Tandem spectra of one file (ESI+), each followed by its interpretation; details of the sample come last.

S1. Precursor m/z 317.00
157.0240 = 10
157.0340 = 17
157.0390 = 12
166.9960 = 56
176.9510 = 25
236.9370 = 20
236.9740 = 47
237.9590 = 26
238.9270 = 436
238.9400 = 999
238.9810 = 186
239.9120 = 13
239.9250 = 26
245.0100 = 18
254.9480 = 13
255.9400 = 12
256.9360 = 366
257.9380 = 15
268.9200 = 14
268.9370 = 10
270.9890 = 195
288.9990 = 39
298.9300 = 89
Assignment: Reads as inorganic or metal-containing ion. Energy setting: 45.

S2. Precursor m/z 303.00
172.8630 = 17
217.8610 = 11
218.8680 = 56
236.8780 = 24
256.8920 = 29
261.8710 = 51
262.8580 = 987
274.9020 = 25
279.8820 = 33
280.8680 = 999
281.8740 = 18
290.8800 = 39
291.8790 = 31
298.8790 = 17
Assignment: Reads as inorganic or metal-containing ion. Energy setting: 45.

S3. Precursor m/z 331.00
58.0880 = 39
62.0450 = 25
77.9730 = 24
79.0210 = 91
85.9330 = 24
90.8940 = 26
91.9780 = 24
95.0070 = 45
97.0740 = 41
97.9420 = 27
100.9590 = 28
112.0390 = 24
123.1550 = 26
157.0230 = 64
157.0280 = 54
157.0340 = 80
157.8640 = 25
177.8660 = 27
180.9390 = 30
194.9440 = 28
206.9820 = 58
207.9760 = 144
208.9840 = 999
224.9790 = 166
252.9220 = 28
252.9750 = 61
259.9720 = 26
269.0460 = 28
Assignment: Reads as inorganic or metal-containing ion. Energy setting: 75.

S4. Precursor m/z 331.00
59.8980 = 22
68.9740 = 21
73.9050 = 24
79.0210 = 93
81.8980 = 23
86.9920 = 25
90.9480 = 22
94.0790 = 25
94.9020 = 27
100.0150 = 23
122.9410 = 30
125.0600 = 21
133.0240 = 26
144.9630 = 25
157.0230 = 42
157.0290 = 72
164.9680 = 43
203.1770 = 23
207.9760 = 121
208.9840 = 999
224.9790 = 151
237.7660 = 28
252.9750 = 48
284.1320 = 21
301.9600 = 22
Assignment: Reads as inorganic or metal-containing ion. Energy setting: 75.

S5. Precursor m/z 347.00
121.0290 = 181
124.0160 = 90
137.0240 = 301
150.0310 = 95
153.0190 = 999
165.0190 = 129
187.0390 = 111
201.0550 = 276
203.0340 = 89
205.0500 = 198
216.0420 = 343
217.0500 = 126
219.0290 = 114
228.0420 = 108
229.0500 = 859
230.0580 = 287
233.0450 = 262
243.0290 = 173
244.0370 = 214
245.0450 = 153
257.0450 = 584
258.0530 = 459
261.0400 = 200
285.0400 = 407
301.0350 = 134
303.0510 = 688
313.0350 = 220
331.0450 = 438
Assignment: Probably not a sample metabolite as such: calcium adduct ion, CaC12H12O8Na+. Energy setting: 75.

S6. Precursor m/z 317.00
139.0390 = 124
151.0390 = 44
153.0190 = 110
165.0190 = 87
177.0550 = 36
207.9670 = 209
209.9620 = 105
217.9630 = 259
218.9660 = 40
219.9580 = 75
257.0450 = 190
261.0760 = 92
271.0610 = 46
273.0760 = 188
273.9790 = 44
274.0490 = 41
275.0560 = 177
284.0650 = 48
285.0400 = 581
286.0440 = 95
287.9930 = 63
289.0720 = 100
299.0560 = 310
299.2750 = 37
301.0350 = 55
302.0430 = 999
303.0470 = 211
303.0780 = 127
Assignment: Reads as metal adduct ion. Energy setting: 45.

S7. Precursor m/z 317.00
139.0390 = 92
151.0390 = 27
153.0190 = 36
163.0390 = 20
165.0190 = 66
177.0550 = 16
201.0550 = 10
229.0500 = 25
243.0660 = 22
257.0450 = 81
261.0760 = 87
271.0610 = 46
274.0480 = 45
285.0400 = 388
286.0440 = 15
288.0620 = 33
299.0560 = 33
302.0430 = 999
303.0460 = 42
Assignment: Reads as metal adduct ion. Energy setting: 45.

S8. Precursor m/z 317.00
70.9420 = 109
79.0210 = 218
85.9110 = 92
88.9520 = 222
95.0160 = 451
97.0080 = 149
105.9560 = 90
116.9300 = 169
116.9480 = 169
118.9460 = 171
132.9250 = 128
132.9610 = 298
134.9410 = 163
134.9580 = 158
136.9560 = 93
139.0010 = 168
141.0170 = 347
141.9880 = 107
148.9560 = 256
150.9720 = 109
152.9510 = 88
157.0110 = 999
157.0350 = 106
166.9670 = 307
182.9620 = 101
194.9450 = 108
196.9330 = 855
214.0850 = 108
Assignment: Reads as inorganic or metal-containing ion. Energy setting: 75.

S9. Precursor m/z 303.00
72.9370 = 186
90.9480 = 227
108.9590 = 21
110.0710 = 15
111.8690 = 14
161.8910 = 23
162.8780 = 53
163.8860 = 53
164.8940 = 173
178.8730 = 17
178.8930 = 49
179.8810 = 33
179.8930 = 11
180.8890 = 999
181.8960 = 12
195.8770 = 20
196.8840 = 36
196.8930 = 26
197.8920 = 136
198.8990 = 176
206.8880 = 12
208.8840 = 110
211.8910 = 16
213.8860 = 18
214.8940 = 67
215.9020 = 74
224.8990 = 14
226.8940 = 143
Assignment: Reads as inorganic or metal-containing ion. Energy setting: 75.

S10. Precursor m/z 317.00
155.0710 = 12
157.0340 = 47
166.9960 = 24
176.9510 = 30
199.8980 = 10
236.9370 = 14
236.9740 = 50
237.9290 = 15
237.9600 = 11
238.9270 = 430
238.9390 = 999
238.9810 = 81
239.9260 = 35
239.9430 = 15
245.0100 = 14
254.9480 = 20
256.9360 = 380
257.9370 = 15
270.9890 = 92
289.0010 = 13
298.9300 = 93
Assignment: Reads as inorganic or metal-containing ion. Energy setting: 45.

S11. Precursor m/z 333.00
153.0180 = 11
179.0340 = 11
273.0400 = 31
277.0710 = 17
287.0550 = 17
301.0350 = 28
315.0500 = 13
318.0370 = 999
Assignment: Reads as metal adduct ion. Energy setting: 45.

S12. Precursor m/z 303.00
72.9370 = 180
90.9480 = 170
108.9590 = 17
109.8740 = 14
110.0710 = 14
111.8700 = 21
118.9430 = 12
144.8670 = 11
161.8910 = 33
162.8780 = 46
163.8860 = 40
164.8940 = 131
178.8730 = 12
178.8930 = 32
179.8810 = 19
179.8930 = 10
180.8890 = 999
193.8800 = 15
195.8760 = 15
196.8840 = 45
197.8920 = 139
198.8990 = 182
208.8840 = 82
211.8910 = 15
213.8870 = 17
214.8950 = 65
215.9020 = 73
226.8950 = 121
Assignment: Reads as inorganic or metal-containing ion. Energy setting: 75.

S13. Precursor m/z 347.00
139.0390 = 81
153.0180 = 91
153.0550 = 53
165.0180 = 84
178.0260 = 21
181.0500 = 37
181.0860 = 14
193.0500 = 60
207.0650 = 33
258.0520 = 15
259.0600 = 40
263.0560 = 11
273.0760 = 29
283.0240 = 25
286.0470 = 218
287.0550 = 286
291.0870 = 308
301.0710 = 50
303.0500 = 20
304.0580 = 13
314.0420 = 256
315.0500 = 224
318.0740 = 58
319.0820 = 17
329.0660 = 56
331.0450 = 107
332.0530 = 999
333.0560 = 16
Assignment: Reads as metal adduct ion. Energy setting: 45.

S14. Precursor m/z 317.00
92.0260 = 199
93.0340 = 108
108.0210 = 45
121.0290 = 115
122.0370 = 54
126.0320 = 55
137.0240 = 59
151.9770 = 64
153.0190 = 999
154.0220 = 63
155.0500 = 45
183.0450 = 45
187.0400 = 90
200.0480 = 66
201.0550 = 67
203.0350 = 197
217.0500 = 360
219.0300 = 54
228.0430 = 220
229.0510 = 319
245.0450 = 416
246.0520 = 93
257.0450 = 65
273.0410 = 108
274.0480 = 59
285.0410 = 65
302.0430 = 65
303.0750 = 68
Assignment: Reads as metal adduct ion. Energy setting: 75.

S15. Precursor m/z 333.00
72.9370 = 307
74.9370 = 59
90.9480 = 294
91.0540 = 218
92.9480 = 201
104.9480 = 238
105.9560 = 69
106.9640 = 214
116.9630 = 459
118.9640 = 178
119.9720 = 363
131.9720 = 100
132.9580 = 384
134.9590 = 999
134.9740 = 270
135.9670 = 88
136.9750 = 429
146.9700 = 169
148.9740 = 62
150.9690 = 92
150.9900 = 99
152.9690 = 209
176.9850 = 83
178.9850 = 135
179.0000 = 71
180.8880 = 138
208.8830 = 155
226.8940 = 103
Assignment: Reads as inorganic or metal-containing ion. Energy setting: 75.
